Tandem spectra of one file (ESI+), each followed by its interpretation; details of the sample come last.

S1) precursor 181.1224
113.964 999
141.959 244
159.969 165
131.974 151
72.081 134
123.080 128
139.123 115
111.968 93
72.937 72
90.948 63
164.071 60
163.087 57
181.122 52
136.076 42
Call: Ion formula C11H17O2+; adduct and structure open. Possibly formed in the source. Some main peaks are unassigned, so the spectrum may be mixed. Observed at 3.4 min.

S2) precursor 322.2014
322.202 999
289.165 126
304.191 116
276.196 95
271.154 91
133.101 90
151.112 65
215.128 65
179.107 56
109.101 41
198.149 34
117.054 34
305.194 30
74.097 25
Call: Best ion formula, uncertain: C18H28NO4+. Confidence 0.82. Observed at 2.7 min.
Peak assignments: 74.097 C4H12N+; 109.101 C8H13+; 117.054 C5H9O3+; 133.101 C10H13+; 151.112 C10H15O+; 179.107 C11H15O2+; 198.149 C11H20NO2+; 215.128 C11H19O4+; 276.196 C17H26NO2+ (loss of CH2O2); 304.191 C18H26NO3+ (loss of H2O); 322.202 C18H28NO4+ (precursor)
Structure candidates for C18H27NO4 [M+H]+, most likely first: 13% Croomine, CC1CC(C2CCC3N2CCCCC32CC(C)C(=O)O2)OC1=O; 87% none of these

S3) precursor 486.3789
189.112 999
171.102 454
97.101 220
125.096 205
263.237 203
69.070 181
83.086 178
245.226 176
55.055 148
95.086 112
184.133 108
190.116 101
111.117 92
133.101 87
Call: Ion C27H52NO6+, likely [M+NH4]+ of C27H48O6; structure open. Confidence 0.90. Observed at 6.3 min.
Peak assignments: 55.055 C4H7+; 69.070 C5H9+; 83.086 C6H11+; 95.086 C7H11+; 97.101 C7H13+; 111.117 C8H15+; 125.096 C8H13O+; 133.101 C10H13+; 171.102 C9H15O3+; 184.133 C10H18NO2+; 189.112 C9H17O4+; 245.226 C18H29+; 263.237 C18H31O+

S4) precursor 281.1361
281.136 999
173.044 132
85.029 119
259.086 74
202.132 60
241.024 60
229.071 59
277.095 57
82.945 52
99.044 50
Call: Best ion formula, uncertain: C13H22NaO5+. This ion alone may not settle the call. Observed at 3.6 min.

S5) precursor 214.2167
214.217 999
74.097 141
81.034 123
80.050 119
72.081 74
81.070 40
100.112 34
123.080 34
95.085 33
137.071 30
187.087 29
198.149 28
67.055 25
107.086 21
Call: Best ion formula, uncertain: C13H28NO+. Confidence 0.83. Observed at 3.3 min.
Peak assignments: 67.055 C5H7+; 72.081 C4H10N+; 74.097 C4H12N+; 81.070 C6H9+; 95.085 C7H11+; 100.112 C6H14N+; 107.086 C8H11+; 214.217 C13H28NO+ (precursor)

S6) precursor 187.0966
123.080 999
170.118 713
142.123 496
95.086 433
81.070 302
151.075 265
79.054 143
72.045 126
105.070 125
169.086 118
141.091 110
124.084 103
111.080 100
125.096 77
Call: Ion C9H15O4+, likely [M+H]+ of C9H14O4; structure open. A better scan would help confirm this. Confidence 0.84. Observed at 1.3 min.
Peak assignments: 79.054 C6H7+; 81.070 C6H9+; 95.086 C7H11+ (loss of C2H4O4); 105.070 C8H9+ (loss of CH6O4); 111.080 C7H11O+ (loss of C2H4O3); 123.080 C8H11O+ (loss of CH2O2 + H2O); 125.096 C8H13O+ (loss of CH2O3); 141.091 C8H13O2+ (loss of CH2O2); 151.075 C9H11O2+ (loss of 2 H2O); 169.086 C9H13O3+ (loss of H2O)

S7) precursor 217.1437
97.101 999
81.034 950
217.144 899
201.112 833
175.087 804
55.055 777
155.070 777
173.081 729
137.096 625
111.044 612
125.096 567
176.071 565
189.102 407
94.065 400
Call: Tentatively the lipid MG 8:1 (C11H20O4, [M+H]+). Confidence 0.55. Observed at 2.5 min.
Peak assignments: 55.055 C4H7+; 81.034 C5H5O+; 97.101 C7H13+; 111.044 C6H7O2+; 125.096 C8H13O+ (loss of C3H8O3); 137.096 C9H13O+ (loss of C2H8O3); 155.070 C8H11O3+ (loss of C3H10O); 173.081 C8H13O4+ (loss of C3H8); 201.112 C10H17O4+ (loss of CH4); 217.144 C11H21O4+ (precursor)

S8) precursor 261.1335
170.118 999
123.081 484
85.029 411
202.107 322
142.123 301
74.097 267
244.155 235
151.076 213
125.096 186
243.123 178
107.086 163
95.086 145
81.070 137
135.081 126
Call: Best ion formula, uncertain: C12H21O6+. Confidence 0.61. Observed at 1.4 min.
Peak assignments: 81.070 C6H9+; 85.029 C4H5O2+; 95.086 C7H11+; 107.086 C8H11+; 123.081 C8H11O+; 125.096 C8H13O+; 135.081 C9H11O+; 151.076 C9H11O2+; 243.123 C12H19O5+ (loss of H2O)

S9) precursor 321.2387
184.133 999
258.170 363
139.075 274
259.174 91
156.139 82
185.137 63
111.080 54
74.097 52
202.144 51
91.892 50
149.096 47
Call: By mass alone: 156.139 C9H18NO+, 111.080 C7H11O+, 74.097 C4H12N+. Tentative formulas, best first: C15H33N2O5+ (score 0.29, explains 48%). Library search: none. Observed at 2.0 min.

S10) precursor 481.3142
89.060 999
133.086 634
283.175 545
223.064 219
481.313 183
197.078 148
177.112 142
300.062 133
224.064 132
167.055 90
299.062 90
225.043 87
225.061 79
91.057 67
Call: Best ion formula, uncertain: C25H46NaO7+. Observed at 6.2 min.
Peak assignments: 167.055 C5H11O6+; 197.078 C8H14NaO4+; 283.175 C12H27O7+; 481.313 C25H46NaO7+ (precursor)

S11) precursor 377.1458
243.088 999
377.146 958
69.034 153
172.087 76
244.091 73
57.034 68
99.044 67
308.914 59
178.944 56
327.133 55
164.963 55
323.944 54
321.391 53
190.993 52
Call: Best ion formula, uncertain: C17H21N4O6+. This spectrum alone may not be enough to confirm it. Confidence 0.79. Observed at 2.3 min.
Peak assignments: 57.034 C3H5O+; 69.034 C4H5O+; 99.044 C5H7O2+; 172.087 C10H10N3+; 243.088 C12H11N4O2+; 377.146 C17H21N4O6+ (precursor)
Structure candidates for C17H20N4O6 [M+H]+, most likely first: 50% Riboflavin, Cc1cc2nc3c(=O)[nH]c(=O)nc-3n(CC(O)C(O)C(O)CO)c2cc1C; 7% Cc1cc2nc3[nH]c(=O)n(CC(O)C(O)C(O)CO)c(=O)c3nc2cc1C; 5% Cc1cccc2c1nc1c(=O)n(C)c(=O)nc-1n2CC(O)C(O)C(O)CO; 3% Cc1cc2nc(-c3nnco3)c(=O)n(CC(O)C(O)C(O)CO)c2cc1C; 35% none of these

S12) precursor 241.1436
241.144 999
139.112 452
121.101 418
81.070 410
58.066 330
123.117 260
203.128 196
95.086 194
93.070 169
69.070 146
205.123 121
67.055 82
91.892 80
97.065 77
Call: Ion C13H21O4+, likely [M+H]+ of C13H20O4; structure open. Confidence 0.79. Observed at 3.0 min.
Peak assignments: 67.055 C5H7+; 69.070 C5H9+; 81.070 C6H9+; 93.070 C7H9+; 95.086 C7H11+; 97.065 C6H9O+; 121.101 C9H13+; 123.117 C9H15+; 139.112 C9H15O+; 203.128 C10H19O4+ (loss of C3H2); 205.123 C13H17O2+ (loss of 2 H2O); 241.144 C13H21O4+ (precursor)
Structure candidates for C13H20O4 [M+H]+, most likely first: 19% C#CCOC(=O)CCCCCCCCC(=O)O (in silico); 81% none of these

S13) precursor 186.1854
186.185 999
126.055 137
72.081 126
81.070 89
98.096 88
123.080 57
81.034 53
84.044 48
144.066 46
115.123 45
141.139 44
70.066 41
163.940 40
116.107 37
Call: Ion C11H24NO+, likely [M+H]+ of C11H23NO; structure open. Observed at 3.0 min.

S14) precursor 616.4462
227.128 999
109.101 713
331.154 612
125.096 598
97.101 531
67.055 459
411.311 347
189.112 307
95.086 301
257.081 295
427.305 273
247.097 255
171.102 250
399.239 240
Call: By mass alone: 171.102 C9H15O3+, 125.096 C8H13O+, 109.101 C8H13+, 97.101 C7H13+, 95.086 C7H11+, 67.055 C5H7+. No confident formula. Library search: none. Observed at 6.8 min.

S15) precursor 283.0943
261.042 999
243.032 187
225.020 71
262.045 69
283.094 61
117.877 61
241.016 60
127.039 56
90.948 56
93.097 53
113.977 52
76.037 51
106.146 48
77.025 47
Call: Ion formula C12H20KO5+; adduct and structure open. This ion alone may not settle the call. Some main peaks are unassigned, so the spectrum may be mixed. Observed at 2.9 min.

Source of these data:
Organism or sample type: Homo sapiens
Mass spectrometer: Q Exactive
Sample metadata: material: human milk
